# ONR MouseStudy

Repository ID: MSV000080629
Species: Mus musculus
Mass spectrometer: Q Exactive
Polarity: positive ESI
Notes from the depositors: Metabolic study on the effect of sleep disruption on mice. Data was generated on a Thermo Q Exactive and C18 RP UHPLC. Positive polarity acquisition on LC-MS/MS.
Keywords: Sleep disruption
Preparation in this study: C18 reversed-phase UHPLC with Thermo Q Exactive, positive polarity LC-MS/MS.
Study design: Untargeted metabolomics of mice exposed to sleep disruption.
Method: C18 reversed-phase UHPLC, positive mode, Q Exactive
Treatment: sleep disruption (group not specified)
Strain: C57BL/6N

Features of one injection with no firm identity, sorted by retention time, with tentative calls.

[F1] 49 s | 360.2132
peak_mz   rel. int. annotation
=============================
70.0655   855       C4H8N+
72.0811   6206      C4H10N+
84.0809   982       C5H10N+
86.0965   10000     C5H12N+
87.0998   579
116.0706  476       C5H10NO2+
129.1022  1340      C6H13N2O+
148.0605  1957      C5H10NO4+
185.1648  7432      C10H21N2O+
186.1682  661
213.1599  3015      C11H21N2O2+
214.1625  472
261.1444  869       C11H21N2O5+
Interpretation: Tentatively Leu-Val-Glu, CC(C)CC(N)C(=O)NC(C(=O)NC(CCC(=O)O)C(=O)O)C(C)C or a related isomer (C16H29N3O6, [M+H]+). Class: Polypeptides.
Structure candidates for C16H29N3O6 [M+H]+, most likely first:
  Leu-Val-Glu, CC(C)CC(N)C(=O)NC(C(=O)NC(CCC(=O)O)C(=O)O)C(C)C: 8%
  Val-Leu-Glu, CC(C)CC(NC(=O)C(N)C(C)C)C(=O)NC(CCC(=O)O)C(=O)O: 6%
  something else: 86%

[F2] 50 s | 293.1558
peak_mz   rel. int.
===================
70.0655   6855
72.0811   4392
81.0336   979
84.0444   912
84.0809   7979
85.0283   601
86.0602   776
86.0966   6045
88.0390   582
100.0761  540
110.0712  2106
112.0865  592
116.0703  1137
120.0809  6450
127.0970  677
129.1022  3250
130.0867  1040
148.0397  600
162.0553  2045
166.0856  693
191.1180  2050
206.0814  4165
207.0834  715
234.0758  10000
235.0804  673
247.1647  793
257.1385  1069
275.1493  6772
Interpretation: Fragments with one fitting formula: 127.0970 C5H11N4+, 112.0865 C5H10N3+, 88.0390 C3H6NO2+, 86.0966 C5H12N+, 86.0602 C4H8NO+, 85.0283 C4H5O2+, 84.0809 C5H10N+, 84.0444 C4H6NO+, 72.0811 C4H10N+, 70.0655 C4H8N+.

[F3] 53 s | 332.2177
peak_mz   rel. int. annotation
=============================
72.0811   2212      C4H10N+
86.0965   10000     C5H12N+
87.0998   568
123.0440  1067      C7H7O2+
185.1648  2566      C10H21N2O+
199.1804  3145      C11H23N2O+
200.1839  413
213.1600  849       C11H21N2O2+
227.1756  936       C12H23N2O2+
Interpretation: Ion C15H30N3O5+, likely [M+H]+ of C15H29N3O5; structure open.
Structure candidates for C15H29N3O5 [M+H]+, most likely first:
  Ile-Ile-Ser, CCC(C)C(N)C(=O)NC(C(=O)NC(CO)C(=O)O)C(C)CC: 9%
  Ile-Leu-Ser, CCC(C)C(N)C(=O)NC(CC(C)C)C(=O)NC(CO)C(=O)O: 8%
  Leu-Ile-Ser, CCC(C)C(NC(=O)C(N)CC(C)C)C(=O)NC(CO)C(=O)O: 7%
  Leu-Leu-Ser, CC(C)CC(N)C(=O)NC(CC(C)C)C(=O)NC(CO)C(=O)O: 5%
  something else: 71%

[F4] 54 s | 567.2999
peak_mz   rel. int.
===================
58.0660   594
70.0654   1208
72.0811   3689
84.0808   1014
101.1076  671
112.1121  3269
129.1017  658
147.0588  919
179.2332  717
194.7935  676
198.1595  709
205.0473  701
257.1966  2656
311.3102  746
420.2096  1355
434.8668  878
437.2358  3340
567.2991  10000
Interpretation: Fragments with one fitting formula: 112.1121 C7H14N+, 101.1076 C5H13N2+, 84.0808 C5H10N+, 72.0811 C4H10N+, 70.0654 C4H8N+, 58.0660 C3H8N+.

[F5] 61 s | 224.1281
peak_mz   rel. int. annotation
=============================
58.0656   1377      C3H8N+
60.0812   691       C3H10N+
70.0653   626       C4H8N+
72.0809   758       C4H10N+
79.0543   844       C6H7+
84.0808   1172      C5H10N+
86.0962   522       C5H12N+
91.0542   736       C7H7+
93.0699   3291      C7H9+
108.0443  545       C6H6NO+
113.9637  555
119.0489  598       C8H7O+
120.0807  9590      C8H10N+
121.0646  2123      C8H9O+
121.0840  1164
155.9747  1370
161.1074  1860
165.0545  3984      C9H9O3+
166.0863  6592      C9H12NO2+
167.0898  1102
177.1022  2113
177.9564  845
199.9968  481
200.9723  1062
207.1128  5986
224.1280  10000     precursor
Interpretation: The ion is C12H18NO3+. A better scan would help confirm this.

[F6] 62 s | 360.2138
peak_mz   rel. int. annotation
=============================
70.0655   489       C4H8N+
72.0812   779       C4H10N+
74.0603   557       C3H8NO+
84.0809   752       C5H10N+
86.0965   10000     C5H12N+
87.0997   524
116.0705  1001      C5H10NO2+
129.1022  588       C6H13N2O+
164.1069  492       C10H14NO+
199.1804  3701      C11H23N2O+
200.1280  862       C10H18NO3+
227.1758  868       C12H23N2O2+
247.1288  433       C10H19N2O5+
307.1640  930       C16H23N2O4+
325.1769  637       C16H25N2O5+
Interpretation: Tentatively Leu-Leu-Asp, CC(C)CC(N)C(=O)NC(CC(C)C)C(=O)NC(CC(=O)O)C(=O)O or a related isomer (C16H29N3O6, [M+H]+).
Structure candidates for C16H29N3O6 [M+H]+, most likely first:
  Leu-Leu-Asp, CC(C)CC(N)C(=O)NC(CC(C)C)C(=O)NC(CC(=O)O)C(=O)O: 30%
  Leu-Ile-Asp, CCC(C)C(NC(=O)C(N)CC(C)C)C(=O)NC(CC(=O)O)C(=O)O: 7%
  Ile-Leu-Asp, CCC(C)C(N)C(=O)NC(CC(C)C)C(=O)NC(CC(=O)O)C(=O)O: 5%
  Ile-Ile-Asp, CCC(C)C(N)C(=O)NC(C(=O)NC(CC(=O)O)C(=O)O)C(C)CC: 5%
  something else: 53%

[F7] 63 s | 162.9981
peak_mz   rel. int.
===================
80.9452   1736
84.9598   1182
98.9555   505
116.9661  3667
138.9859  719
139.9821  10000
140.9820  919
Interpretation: Likely inorganic or metal-containing ion.

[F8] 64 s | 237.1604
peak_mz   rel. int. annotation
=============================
55.9349   705
70.0653   560       C4H8N+
72.0811   537       C4H10N+
84.0445   217       C4H6NO+
84.0810   1031      C5H10N+
86.0968   974       C5H12N+
107.0489  237       C7H7O+
114.0550  1026      C5H8NO2+
116.0710  234       C5H10NO2+
120.0808  1637      C8H10N+
129.1024  544       C6H13N2O+
130.0858  205       C6H12NO2+
137.1073  1759      C8H13N2+
142.0498  2371
149.0595  309       C9H9O2+
164.0706  164       C9H10NO2+
166.0862  1196      C9H12NO2+
177.0548  450
178.0871  197       C10H12NO2+
183.9119  676
190.1224  1031      C12H16NO+
192.0655  916
196.1448  534
201.9217  281
203.9389  207
213.9228  1813
231.9313  183
237.1598  10000     precursor
Interpretation: Best ion formula, uncertain: C13H21N2O2+. A better scan would help confirm this.
Structure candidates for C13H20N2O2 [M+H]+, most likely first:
  Levodropropizine, OCC(O)CN1CCN(c2ccccc2)CC1: 19%
  something else: 81%

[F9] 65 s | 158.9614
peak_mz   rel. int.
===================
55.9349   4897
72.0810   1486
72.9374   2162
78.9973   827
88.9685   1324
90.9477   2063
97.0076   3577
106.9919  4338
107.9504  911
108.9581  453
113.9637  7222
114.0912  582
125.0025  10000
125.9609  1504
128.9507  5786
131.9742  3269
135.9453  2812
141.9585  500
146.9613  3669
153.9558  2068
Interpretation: Likely inorganic or metal-containing ion.

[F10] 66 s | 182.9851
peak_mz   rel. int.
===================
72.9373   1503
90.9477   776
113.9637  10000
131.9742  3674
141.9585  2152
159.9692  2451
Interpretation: Likely inorganic or metal-containing ion.

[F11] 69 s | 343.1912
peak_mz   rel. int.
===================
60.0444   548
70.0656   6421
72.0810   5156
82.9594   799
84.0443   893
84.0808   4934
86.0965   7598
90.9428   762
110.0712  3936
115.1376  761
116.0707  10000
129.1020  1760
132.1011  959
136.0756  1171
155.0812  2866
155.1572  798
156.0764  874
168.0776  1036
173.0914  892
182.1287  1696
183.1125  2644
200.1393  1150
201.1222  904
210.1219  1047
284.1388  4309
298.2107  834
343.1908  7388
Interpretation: Fragments with one fitting formula: 156.0764 C6H10N3O2+, 116.0707 C5H10NO2+, 86.0965 C5H12N+, 84.0808 C5H10N+, 84.0443 C4H6NO+, 72.0810 C4H10N+, 70.0656 C4H8N+, 60.0444 C2H6NO+.

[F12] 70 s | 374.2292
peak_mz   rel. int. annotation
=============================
72.0810   469       C4H10N+
86.0965   10000     C5H12N+
129.1021  426       C6H13N2O+
148.0601  669       C5H10NO4+
199.1803  4111      C11H23N2O+
227.1750  1339      C12H23N2O2+
261.1448  469       C11H21N2O5+
Interpretation: Tentatively Ile-Ile-Glu, CCC(C)C(N)C(=O)NC(C(=O)NC(CCC(=O)O)C(=O)O)C(C)CC or a related isomer (C17H31N3O6, [M+H]+).
Structure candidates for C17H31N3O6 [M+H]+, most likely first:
  Ile-Ile-Glu, CCC(C)C(N)C(=O)NC(C(=O)NC(CCC(=O)O)C(=O)O)C(C)CC: 17%
  Leu-Leu-Glu, CC(C)CC(N)C(=O)NC(CC(C)C)C(=O)NC(CCC(=O)O)C(=O)O: 10%
  Ile-Leu-Glu, CCC(C)C(N)C(=O)NC(CC(C)C)C(=O)NC(CCC(=O)O)C(=O)O: 7%
  Leu-Ile-Glu, CCC(C)C(NC(=O)C(N)CC(C)C)C(=O)NC(CCC(=O)O)C(=O)O: 5%
  something else: 61%

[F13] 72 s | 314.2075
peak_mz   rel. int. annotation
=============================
70.0655   4255      C4H8N+
72.0810   7935      C4H10N+
84.0808   3669      C5H10N+
84.9596   2314
86.0965   2593      C5H12N+
110.0712  436       C5H8N3+
114.0662  6230      C4H8N3O+
116.0706  10000     C5H10NO2+
129.1025  671       C6H13N2O+
130.0862  1221      C6H12NO2+
152.0567  1611
166.0614  418       C7H8N3O2+
171.1491  5317      C9H19N2O+
187.1106  671       C13H15O+
199.1445  2307      C10H19N2O2+
209.0264  1924
210.0286  423
215.1405  493
251.1761  473       C14H23N2O2+
264.0173  2159
268.0964  1277
269.1854  3076      C14H25N2O3+
274.0012  500
282.0289  2725
286.1080  529
292.0123  3804
310.0215  1414
314.2061  6401      precursor
Interpretation: Ion C15H28N3O4+, likely [M+H]+ of C15H27N3O4; structure open.
Structure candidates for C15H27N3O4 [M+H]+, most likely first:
  Val-Val-Pro, CC(C)C(N)C(=O)NC(C(=O)N1CCCC1C(=O)O)C(C)C: 46%
  something else: 54%

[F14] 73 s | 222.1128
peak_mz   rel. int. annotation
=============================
55.0547   703       C4H7+
58.0656   5132      C3H8N+
59.0734   330
70.0654   866       C4H8N+
72.0812   1204      C4H10N+
84.0808   903       C5H10N+
86.0963   748       C5H12N+
90.9765   3406
91.0541   1577      C7H7+
101.0595  812       C5H9O2+
118.0412  273
119.0492  5928      C8H7O+
120.0524  610
120.0806  1688      C8H10N+
122.0964  2576      C8H12N+
133.0648  288       C9H9O+
135.0439  1465      C8H7O2+
163.0389  1948      C9H7O3+
166.0862  822       C9H12NO2+
176.9807  688
177.0534  265
178.1225  4751      C11H16NO+
179.1268  554
179.1547  267
199.9962  602
222.1125  10000     precursor
Interpretation: Best ion formula, uncertain: C12H16NO3+.

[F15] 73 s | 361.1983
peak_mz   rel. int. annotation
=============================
70.0655   1427      C4H8N+
72.0810   1218      C4H10N+
74.0603   1914      C3H8NO+
84.0806   2007      C5H10N+
86.0965   4905      C5H12N+
96.0444   545       C5H6NO+
101.0707  572       C4H9N2O+
102.0914  2991      C5H12NO+
114.0552  534       C5H8NO2+
116.0707  2195      C5H10NO2+
129.1021  1175      C6H13N2O+
132.1019  519       C6H14NO2+
140.0703  2686      C7H10NO2+
164.1068  2581      C10H14NO+
166.1221  1044      C10H16NO+
168.0657  1442      C8H10NO3+
182.1175  576       C10H16NO2+
185.0922  1184      C8H13N2O3+
200.1279  10000     C10H18NO3+
201.1323  876
203.1022  6094      C8H15N2O4+
218.1385  1859      C10H20NO4+
231.0977  4548      C9H15N2O5+
243.1337  983       C11H19N2O4+
307.1644  6602      C16H23N2O4+
308.1672  1461
325.1752  3801      C16H25N2O5+
343.1865  1693      C16H27N2O6+
Interpretation: Ion C16H29N2O7+, likely [M+H]+ of C16H28N2O7; structure open.

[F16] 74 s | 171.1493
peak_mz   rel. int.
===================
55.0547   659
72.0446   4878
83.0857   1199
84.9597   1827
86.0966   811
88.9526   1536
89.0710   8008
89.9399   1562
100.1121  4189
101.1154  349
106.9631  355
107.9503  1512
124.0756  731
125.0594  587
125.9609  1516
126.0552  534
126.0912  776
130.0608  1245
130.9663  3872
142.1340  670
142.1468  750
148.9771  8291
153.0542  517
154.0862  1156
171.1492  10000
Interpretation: Ion C9H19N2O+, likely [M+H]+ of C9H18N2O; structure open.

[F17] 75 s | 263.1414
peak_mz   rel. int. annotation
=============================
70.0654   950       C4H8N+
72.0811   902       C4H10N+
84.0810   1115      C5H10N+
86.0965   10000     C5H12N+
87.0998   1099
129.1021  782       C6H13N2O+
150.0586  1572      C5H12NO2S+
202.0861  860
246.0760  761
263.1396  1404      precursor
Interpretation: [M+H]+ of C11H22N2O3S; probably Leu-met, CSCCC(NC(=O)C(N)CC(C)C)C(=O)O or a near isomer. Class: Carboxylic acids and derivatives.
Structure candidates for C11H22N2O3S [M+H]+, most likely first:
  Leu-met, CSCCC(NC(=O)C(N)CC(C)C)C(=O)O: 18%
  H-Ile-Met-OH, CCC(C)C(N)C(=O)NC(CCSC)C(=O)O: 10%
  something else: 72%

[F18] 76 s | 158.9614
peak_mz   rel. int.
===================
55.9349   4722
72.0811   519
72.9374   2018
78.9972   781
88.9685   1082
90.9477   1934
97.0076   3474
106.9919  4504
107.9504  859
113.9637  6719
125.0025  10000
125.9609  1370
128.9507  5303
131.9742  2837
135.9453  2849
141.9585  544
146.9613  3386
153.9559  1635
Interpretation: Likely inorganic or metal-containing ion.

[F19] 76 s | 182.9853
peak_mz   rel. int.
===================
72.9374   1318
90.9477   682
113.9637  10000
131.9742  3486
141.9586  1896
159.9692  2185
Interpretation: Likely inorganic or metal-containing ion.
